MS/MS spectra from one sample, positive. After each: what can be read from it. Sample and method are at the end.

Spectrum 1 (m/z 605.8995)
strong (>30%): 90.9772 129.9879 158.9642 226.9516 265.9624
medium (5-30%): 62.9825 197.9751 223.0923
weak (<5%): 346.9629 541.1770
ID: Reads as inorganic or metal-containing ion. Retention 784 s.

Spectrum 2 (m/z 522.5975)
strong (>30%): 522.5974 [C36H76N+ (precursor)]
medium (5-30%): 156.1746 [C10H22N+] 218.8219 270.3150 298.3483 [C20H44N+]
weak (<5%): 57.0705 [C4H9+] 58.0652 [C3H8N+] 74.0967 [C4H12N+] 368.1214
ID: Tentative composition C36H76N+. Retention 765 s.

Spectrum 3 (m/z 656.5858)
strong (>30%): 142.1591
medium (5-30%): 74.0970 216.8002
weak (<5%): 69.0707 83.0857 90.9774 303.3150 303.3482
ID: Fragments with one fitting formula: 142.1591 C9H20N+, 74.0970 C4H12N+. Retention 762 s.

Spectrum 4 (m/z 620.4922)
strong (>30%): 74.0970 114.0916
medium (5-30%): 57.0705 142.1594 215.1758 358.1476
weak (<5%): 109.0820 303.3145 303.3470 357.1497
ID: Fragments with one fitting formula: 142.1594 C9H20N+, 114.0916 C6H12NO+, 74.0970 C4H12N+. Formula candidates: C34H70NO6S+, score 0.32. Retention 731 s.

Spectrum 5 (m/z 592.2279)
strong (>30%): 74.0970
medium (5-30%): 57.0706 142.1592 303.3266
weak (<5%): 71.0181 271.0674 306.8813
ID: Fragments with one fitting formula: 142.1592 C9H20N+, 74.0970 C4H12N+. Retention 782 s.

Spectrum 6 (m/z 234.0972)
strong (>30%): 73.0290 [C3H5O2+]
medium (5-30%): 188.0921 [C8H14NO4+] 234.0964 [C9H16NO6+ (precursor)]
weak (<5%): 56.0083 56.0115 56.0286
ID: C9H16NO6+; most likely C9H15NO6 as [M+H]+. No structure assigned. Retention 800 s.

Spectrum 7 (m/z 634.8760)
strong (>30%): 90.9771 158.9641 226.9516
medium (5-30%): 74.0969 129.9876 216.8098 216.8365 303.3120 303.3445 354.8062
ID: Reads as inorganic or metal-containing ion. Retention 763 s.

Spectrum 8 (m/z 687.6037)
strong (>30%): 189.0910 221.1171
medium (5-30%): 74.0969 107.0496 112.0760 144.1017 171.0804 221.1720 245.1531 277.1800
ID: Fragments with one fitting formula: 171.0804 C12H11O+, 112.0760 C6H10NO+, 107.0496 C7H7O+, 74.0969 C4H12N+. Formula candidates: C43H79N2O4+, score 0.33. Retention 766 s.

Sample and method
Source given for the study: environmental samples
MS platform: Q Exactive HF
Preparation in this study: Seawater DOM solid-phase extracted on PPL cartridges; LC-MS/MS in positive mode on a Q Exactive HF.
Sample metadata: method: LC-MS/MS positive mode, Q Exactive HF; material: seawater dissolved organic matter; setting: incubation experiment E1; extract: PPL solid-phase extraction
Project: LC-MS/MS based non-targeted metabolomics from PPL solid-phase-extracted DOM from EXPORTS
Keywords: DOM, LC-MS/MS
